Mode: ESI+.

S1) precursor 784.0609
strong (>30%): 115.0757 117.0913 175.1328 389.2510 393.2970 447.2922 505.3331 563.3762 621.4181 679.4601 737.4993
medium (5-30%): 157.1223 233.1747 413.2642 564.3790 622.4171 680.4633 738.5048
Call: By mass alone: 117.0913 C6H13O2+, 115.0757 C6H11O2+. No formula scored well. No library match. tR 76.7 min.

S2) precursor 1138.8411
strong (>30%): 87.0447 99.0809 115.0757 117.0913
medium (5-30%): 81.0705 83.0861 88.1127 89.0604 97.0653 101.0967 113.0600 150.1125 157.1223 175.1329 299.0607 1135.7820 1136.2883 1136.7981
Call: By mass alone: 117.0913 C6H13O2+, 115.0757 C6H11O2+, 101.0967 C6H13O+, 99.0809 C6H11O+, 97.0653 C6H9O+, 88.1127 C5H14N+, 87.0447 C4H7O2+, 81.0705 C6H9+. No formula scored well. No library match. tR 76.7 min.

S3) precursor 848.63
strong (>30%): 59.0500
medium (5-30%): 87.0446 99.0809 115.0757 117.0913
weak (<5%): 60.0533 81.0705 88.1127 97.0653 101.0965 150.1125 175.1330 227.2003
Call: By mass alone: 117.0913 C6H13O2+, 115.0757 C6H11O2+, 99.0809 C6H11O+, 87.0446 C4H7O2+, 59.0500 C3H7O+. No formula scored well. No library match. tR 76.7 min.

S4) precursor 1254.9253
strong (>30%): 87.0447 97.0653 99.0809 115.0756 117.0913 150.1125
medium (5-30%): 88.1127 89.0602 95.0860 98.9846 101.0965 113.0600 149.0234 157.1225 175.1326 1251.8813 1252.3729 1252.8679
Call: By mass alone: 117.0913 C6H13O2+, 115.0756 C6H11O2+, 113.0600 C6H9O2+, 101.0965 C6H13O+, 99.0809 C6H11O+, 97.0653 C6H9O+, 88.1127 C5H14N+, 87.0447 C4H7O2+. No formula scored well. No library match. tR 76.8 min.

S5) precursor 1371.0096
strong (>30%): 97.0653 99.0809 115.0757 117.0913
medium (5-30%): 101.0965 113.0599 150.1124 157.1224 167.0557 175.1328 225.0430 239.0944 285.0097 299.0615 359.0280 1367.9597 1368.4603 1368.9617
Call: By mass alone: 117.0913 C6H13O2+, 115.0757 C6H11O2+, 113.0599 C6H9O2+, 101.0965 C6H13O+, 99.0809 C6H11O+, 97.0653 C6H9O+. No formula scored well. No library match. tR 76.8 min.

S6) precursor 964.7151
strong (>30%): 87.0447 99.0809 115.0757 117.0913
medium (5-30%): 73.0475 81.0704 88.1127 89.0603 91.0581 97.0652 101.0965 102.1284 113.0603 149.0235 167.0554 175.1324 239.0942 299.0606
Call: By mass alone: 117.0913 C6H13O2+, 115.0757 C6H11O2+, 113.0603 C6H9O2+, 99.0809 C6H11O+, 97.0652 C6H9O+, 88.1127 C5H14N+, 87.0447 C4H7O2+, 81.0704 C6H9+. No formula scored well. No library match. tR 76.8 min.

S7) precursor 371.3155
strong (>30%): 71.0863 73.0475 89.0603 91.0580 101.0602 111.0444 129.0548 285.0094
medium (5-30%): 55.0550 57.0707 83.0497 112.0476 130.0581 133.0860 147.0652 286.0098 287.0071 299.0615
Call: By mass alone: 111.0444 C6H7O2+, 101.0602 C5H9O2+, 89.0603 C4H9O2+, 83.0497 C5H7O+, 71.0863 C5H11+, 57.0707 C4H9+, 55.0550 C4H7+. Commonly read as 89.0603 (polyethylene glycol unit), though other structures fit. No formula scored well. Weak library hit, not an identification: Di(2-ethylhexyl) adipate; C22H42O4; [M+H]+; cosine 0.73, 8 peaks. tR 76.8 min.

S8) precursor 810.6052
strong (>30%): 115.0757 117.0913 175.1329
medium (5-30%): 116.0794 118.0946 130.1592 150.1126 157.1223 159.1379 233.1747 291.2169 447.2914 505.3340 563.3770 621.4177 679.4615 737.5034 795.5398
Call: By mass alone: 130.1592 C8H20N+, 117.0913 C6H13O2+, 115.0757 C6H11O2+. No formula scored well. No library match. tR 76.8 min.

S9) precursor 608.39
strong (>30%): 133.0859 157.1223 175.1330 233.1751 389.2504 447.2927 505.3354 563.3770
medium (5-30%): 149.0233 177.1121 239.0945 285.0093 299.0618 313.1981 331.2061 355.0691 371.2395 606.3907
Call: Reads as siloxane background ion. This scan alone may not settle the call. tR 76.8 min.

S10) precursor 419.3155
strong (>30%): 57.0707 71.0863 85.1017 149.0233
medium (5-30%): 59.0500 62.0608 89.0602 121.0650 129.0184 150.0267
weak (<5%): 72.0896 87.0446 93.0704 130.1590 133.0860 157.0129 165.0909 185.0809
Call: By mass alone: 121.0650 C8H9O+, 89.0602 C4H9O2+, 85.1017 C6H13+, 71.0863 C5H11+, 62.0608 C2H8NO+, 59.0500 C3H7O+, 57.0707 C4H9+. Commonly read as 89.0602 (polyethylene glycol unit), though other structures fit. No formula scored well. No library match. tR 76.9 min.

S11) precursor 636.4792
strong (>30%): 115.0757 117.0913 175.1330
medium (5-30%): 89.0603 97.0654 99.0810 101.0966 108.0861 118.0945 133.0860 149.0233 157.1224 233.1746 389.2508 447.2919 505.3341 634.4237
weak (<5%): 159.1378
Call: By mass alone: 117.0913 C6H13O2+, 115.0757 C6H11O2+, 101.0966 C6H13O+, 99.0810 C6H11O+, 97.0654 C6H9O+, 89.0603 C4H9O2+. No formula scored well. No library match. tR 76.9 min.

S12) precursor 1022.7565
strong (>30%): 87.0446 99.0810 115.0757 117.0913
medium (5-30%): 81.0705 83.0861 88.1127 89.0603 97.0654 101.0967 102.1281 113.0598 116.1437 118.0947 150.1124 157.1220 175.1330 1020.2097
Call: By mass alone: 117.0913 C6H13O2+, 115.0757 C6H11O2+, 101.0967 C6H13O+, 99.0810 C6H11O+, 97.0654 C6H9O+, 88.1127 C5H14N+, 87.0446 C4H7O2+, 81.0705 C6H9+. No formula scored well. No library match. tR 76.9 min.

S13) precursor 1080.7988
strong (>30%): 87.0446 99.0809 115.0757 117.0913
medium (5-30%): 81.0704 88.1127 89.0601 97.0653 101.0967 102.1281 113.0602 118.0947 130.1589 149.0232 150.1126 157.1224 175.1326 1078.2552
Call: By mass alone: 117.0913 C6H13O2+, 115.0757 C6H11O2+, 101.0967 C6H13O+, 99.0809 C6H11O+, 97.0653 C6H9O+, 88.1127 C5H14N+, 87.0446 C4H7O2+, 81.0704 C6H9+. No formula scored well. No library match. tR 76.9 min.

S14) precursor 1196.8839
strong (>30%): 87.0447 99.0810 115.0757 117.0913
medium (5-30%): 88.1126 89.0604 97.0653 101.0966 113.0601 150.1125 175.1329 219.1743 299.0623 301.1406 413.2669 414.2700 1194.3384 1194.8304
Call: By mass alone: 117.0913 C6H13O2+, 115.0757 C6H11O2+, 113.0601 C6H9O2+, 101.0966 C6H13O+, 99.0810 C6H11O+, 97.0653 C6H9O+, 88.1126 C5H14N+, 87.0447 C4H7O2+. No formula scored well. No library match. tR 77.0 min.

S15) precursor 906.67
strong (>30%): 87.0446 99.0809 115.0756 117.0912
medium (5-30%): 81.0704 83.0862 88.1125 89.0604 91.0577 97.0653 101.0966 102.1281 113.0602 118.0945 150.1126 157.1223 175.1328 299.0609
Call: By mass alone: 117.0912 C6H13O2+, 115.0756 C6H11O2+, 101.0966 C6H13O+, 99.0809 C6H11O+, 97.0653 C6H9O+, 88.1125 C5H14N+, 87.0446 C4H7O2+, 81.0704 C6H9+. No formula scored well. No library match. tR 77.0 min.

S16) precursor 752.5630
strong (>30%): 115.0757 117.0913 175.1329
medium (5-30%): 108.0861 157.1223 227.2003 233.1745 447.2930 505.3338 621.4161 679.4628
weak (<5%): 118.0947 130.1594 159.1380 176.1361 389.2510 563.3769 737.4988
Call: By mass alone: 117.0913 C6H13O2+, 115.0757 C6H11O2+. No formula scored well. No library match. tR 77.1 min.

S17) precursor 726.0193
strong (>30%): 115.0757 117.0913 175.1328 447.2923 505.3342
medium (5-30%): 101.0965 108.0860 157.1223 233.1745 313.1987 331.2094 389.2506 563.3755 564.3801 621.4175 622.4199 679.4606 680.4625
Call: By mass alone: 117.0913 C6H13O2+, 115.0757 C6H11O2+, 101.0965 C6H13O+. No formula scored well. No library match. tR 77.1 min.

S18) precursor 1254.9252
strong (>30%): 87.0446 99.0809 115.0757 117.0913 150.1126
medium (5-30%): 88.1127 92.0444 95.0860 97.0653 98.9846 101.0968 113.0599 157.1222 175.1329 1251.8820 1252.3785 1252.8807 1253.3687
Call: By mass alone: 117.0913 C6H13O2+, 115.0757 C6H11O2+, 113.0599 C6H9O2+, 101.0968 C6H13O+, 99.0809 C6H11O+, 97.0653 C6H9O+, 88.1127 C5H14N+, 87.0446 C4H7O2+. No formula scored well. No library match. tR 77.1 min.

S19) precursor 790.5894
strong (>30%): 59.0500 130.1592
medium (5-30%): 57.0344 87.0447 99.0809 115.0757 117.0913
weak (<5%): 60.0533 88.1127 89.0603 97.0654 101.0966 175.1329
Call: By mass alone: 130.1592 C8H20N+, 117.0913 C6H13O2+, 115.0757 C6H11O2+, 99.0809 C6H11O+, 87.0447 C4H7O2+, 59.0500 C3H7O+, 57.0344 C3H5O+. No formula scored well. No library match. tR 77.1 min.

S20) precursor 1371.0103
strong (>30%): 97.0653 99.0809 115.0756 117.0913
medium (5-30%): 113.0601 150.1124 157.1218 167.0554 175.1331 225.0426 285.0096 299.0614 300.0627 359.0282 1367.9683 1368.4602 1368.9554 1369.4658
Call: By mass alone: 117.0913 C6H13O2+, 115.0756 C6H11O2+, 113.0601 C6H9O2+, 99.0809 C6H11O+, 97.0653 C6H9O+. No formula scored well. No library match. tR 77.1 min.

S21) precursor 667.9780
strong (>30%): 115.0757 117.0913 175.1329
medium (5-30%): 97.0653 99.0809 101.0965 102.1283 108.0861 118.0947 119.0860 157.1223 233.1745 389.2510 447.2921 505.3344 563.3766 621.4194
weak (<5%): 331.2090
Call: By mass alone: 119.0860 C9H11+, 117.0913 C6H13O2+, 115.0757 C6H11O2+, 102.1283 C6H16N+, 101.0965 C6H13O+, 99.0809 C6H11O+, 97.0653 C6H9O+. No formula scored well. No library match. tR 77.1 min.

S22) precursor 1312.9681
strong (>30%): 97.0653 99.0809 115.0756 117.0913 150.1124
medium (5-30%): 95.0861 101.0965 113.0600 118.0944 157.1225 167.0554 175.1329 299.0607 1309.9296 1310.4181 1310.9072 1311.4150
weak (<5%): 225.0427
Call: By mass alone: 117.0913 C6H13O2+, 115.0756 C6H11O2+, 113.0600 C6H9O2+, 101.0965 C6H13O+, 99.0809 C6H11O+, 97.0653 C6H9O+, 95.0861 C7H11+. No formula scored well. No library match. tR 77.1 min.

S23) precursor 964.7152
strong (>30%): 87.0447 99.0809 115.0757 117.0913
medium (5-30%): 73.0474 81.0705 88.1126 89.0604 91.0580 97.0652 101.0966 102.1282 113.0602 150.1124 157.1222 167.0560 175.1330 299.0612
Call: By mass alone: 117.0913 C6H13O2+, 115.0757 C6H11O2+, 101.0966 C6H13O+, 99.0809 C6H11O+, 97.0652 C6H9O+, 88.1126 C5H14N+, 87.0447 C4H7O2+, 81.0705 C6H9+. No formula scored well. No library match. tR 77.1 min.

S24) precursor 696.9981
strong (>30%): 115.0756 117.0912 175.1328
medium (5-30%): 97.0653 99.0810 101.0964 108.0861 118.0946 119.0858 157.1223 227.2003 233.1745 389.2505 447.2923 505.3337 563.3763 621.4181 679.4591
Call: By mass alone: 119.0858 C9H11+, 117.0912 C6H13O2+, 115.0756 C6H11O2+, 101.0964 C6H13O+, 99.0810 C6H11O+, 97.0653 C6H9O+. No formula scored well. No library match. tR 77.1 min.

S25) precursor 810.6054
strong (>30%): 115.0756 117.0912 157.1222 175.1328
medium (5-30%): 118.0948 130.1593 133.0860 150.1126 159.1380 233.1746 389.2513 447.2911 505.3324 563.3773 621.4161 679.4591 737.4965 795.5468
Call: By mass alone: 130.1593 C8H20N+, 117.0912 C6H13O2+, 115.0756 C6H11O2+. No formula scored well. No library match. tR 77.2 min.

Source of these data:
Species: Theonella swinhoei
Mass spectrometer: Q Exactive
Study design: Extracts of Theonella swinhoei (white chemotype) sponges from Israel and Japan were analysed by LC-MS to study production of theonellamide peptides. Runs cover whole sponge, separated cell fractions and different extraction or acquisition settings.
Preparation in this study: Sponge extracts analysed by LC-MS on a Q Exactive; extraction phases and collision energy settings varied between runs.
Project: Theonella swinhoei (white chemotype)
